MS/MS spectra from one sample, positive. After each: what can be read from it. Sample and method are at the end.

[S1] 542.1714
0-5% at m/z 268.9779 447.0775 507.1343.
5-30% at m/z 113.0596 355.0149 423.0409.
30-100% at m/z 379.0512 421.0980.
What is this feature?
By mass alone: 113.0596 C6H9O2+. Formula: undetermined. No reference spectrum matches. It comes off at 335 s.

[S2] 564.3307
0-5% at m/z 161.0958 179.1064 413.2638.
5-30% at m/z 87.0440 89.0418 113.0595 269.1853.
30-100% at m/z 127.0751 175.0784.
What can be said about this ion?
By mass alone: 127.0751 C7H11O2+, 113.0595 C6H9O2+, 87.0440 C4H7O2+. Formula: undetermined. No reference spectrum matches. It comes off at 326 s.

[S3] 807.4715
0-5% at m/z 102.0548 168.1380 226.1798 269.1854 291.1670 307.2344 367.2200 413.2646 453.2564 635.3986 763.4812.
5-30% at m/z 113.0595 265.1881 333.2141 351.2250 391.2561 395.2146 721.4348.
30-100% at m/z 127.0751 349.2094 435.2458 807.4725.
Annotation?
By mass alone: 127.0751 C7H11O2+, 113.0595 C6H9O2+. Formula: undetermined. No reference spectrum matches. It comes off at 343 s.

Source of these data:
Source: Homo sapiens
Mass spectrometer: Q Exactive
Preparation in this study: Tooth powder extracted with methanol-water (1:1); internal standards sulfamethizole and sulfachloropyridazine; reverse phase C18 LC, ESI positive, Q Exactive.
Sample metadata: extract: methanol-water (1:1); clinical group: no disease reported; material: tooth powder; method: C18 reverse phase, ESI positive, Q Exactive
Study: phase2 1000 teeth
Tags: Teeth, Stains
